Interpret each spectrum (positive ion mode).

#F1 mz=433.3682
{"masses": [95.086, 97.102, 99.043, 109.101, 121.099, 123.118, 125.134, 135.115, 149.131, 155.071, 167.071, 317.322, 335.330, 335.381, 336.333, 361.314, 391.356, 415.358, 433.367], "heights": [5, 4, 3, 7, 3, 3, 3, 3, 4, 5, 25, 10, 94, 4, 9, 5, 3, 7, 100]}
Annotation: Ion formula probably C28H49O3+. A better scan would help confirm this. It comes off at 15.3 min.
Ranked candidates for C28H48O3 [M+H]+: gamma-tocopherylquinone, CC1=C(C)C(=O)C(CCC(C)(O)CCCC(C)CCCC(C)CCCC(C)C)=CC1=O 0.14; beta-Tocopheryl quinone, CC1=CC(=O)C(C)=C(CCC(C)(O)CCCC(C)CCCC(C)CCCC(C)C)C1=O 0.05; cathasterone, CC(C)C(C)CC(O)C(C)C1CCC2C3CC(=O)C4CC(O)CCC4(C)C3CCC12C 0.03; CC(CCC(C)(O)C(C)C)C1CCC2C3CC(=O)C4CC(O)CCC4(C)C3CCC12C 0.03; not listed 0.75
Annotated peaks: m/z 95.086 C7H11+; m/z 97.102 C7H13+; m/z 109.101 C8H13+; m/z 155.071 C8H11O3+; m/z 167.071 C9H11O3+; m/z 317.322 C23H41+; m/z 335.330 C23H43O+ (loss of C5H6O2); m/z 415.358 C28H47O2+ (loss of H2O); m/z 433.367 precursor

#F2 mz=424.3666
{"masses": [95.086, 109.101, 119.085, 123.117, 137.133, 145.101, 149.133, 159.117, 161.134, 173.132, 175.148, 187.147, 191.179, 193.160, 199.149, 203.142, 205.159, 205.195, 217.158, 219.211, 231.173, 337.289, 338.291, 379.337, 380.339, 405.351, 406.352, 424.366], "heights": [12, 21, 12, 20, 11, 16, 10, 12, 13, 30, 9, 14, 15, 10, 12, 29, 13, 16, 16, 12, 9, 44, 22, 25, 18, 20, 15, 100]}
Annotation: Ion formula probably C30H47O+. The selected precursor is its M+1 isotope peak. It comes off at 15.4 min.

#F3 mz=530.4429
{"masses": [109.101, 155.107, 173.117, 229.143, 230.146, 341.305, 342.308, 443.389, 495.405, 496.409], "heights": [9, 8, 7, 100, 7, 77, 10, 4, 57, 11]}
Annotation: Ion formula probably C30H60NO6+. It comes off at 15.4 min.
Annotated peaks: m/z 109.101 C8H13+; m/z 155.107 C9H15O2+; m/z 173.117 C9H17O3+; m/z 229.143 C12H21O4+; m/z 341.305 C21H41O3+; m/z 495.405 C30H55O5+ (loss of H2O + NH3)

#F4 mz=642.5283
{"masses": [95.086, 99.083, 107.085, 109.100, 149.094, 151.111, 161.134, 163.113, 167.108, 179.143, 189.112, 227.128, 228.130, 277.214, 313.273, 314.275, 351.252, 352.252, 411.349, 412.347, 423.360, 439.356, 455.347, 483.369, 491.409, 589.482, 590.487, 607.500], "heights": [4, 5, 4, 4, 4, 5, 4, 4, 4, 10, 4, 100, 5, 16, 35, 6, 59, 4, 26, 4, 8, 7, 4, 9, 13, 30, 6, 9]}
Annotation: Ion formula probably C35H73NNaO7+. It comes off at 15.4 min.
Annotated peaks: m/z 151.111 C10H15O+; m/z 179.143 C12H19O+; m/z 227.128 C12H19O4+; m/z 313.273 C19H37O3+

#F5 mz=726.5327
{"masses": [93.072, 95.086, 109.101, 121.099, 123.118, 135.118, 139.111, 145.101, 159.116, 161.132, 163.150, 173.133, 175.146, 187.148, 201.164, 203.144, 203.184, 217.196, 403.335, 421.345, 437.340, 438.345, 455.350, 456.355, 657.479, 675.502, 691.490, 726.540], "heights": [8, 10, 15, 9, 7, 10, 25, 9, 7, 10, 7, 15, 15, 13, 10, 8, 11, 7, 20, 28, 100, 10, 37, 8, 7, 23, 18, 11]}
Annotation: Ion formula probably C44H72NO7+. It comes off at 15.5 min.
Annotated peaks: m/z 95.086 C7H11+; m/z 109.101 C8H13+; m/z 139.111 C9H15O+; m/z 145.101 C11H13+; m/z 159.116 C12H15+; m/z 173.133 C13H17+; m/z 187.148 C14H19+; m/z 201.164 C15H21+; m/z 203.144 C14H19O+; m/z 403.335 C30H43+; m/z 421.345 C30H45O+; m/z 437.340 C30H45O2+; m/z 455.350 C30H47O3+; m/z 691.490 C44H67O6+ (loss of H2O + NH3)

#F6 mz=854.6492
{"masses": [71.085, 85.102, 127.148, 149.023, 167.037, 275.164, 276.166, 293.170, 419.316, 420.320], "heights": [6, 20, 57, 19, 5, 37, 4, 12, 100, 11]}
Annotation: [2M+NH4]+ of C26H42O4; a weak lead is Diisononyl phthalate, CC(C)CCCCCCOC(=O)c1ccccc1C(=O)OCCCCCCC(C)C or something close to it. This ion alone may not settle the call. It comes off at 15.5 min.
Annotated peaks: m/z 71.085 C5H11+; m/z 85.102 C6H13+; m/z 127.148 C9H19+; m/z 149.023 C8H5O3+; m/z 275.164 C17H23O3+; m/z 419.316 C26H43O4+

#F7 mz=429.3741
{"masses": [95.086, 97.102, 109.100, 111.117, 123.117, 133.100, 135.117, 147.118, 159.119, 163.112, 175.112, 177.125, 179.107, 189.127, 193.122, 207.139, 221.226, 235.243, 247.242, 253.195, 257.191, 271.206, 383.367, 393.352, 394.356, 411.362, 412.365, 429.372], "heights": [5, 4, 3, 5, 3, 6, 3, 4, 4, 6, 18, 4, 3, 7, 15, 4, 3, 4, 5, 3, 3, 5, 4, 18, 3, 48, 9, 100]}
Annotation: Likely formula C29H48O2 ([M+H]+, ion C29H49O2+). It comes off at 15.5 min.
Annotated peaks: m/z 95.086 C7H11+; m/z 97.102 C7H13+; m/z 109.100 C8H13+; m/z 111.117 C8H15+; m/z 163.112 C11H15O+; m/z 175.112 C12H15O+; m/z 179.107 C11H15O2+; m/z 189.127 C13H17O+; m/z 193.122 C12H17O2+; m/z 221.226 C16H29+; m/z 247.242 C18H31+; m/z 257.191 C18H25O+; m/z 271.206 C19H27O+; m/z 383.367 C28H47+ (loss of CH2O2); m/z 393.352 C29H45+ (loss of 2 H2O); m/z 411.362 C29H47O+ (loss of H2O); m/z 429.372 precursor

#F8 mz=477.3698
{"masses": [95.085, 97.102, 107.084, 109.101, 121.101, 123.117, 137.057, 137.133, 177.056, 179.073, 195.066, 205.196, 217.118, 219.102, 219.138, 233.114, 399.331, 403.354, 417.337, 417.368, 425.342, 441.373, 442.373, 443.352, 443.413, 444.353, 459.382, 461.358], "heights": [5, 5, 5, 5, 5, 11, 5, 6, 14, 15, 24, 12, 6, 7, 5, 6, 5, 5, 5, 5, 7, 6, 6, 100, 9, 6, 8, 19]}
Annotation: Fragments with one fitting formula: 137.133 C10H17+, 109.101 C8H13+, 95.085 C7H11+. No formula scored well. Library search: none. It comes off at 15.5 min.

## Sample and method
Source given for the study: eudicotyledons
MS platform: Maxis II q-TOF
Preparation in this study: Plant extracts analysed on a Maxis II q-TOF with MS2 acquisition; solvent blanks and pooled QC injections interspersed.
Project: Various plant parts
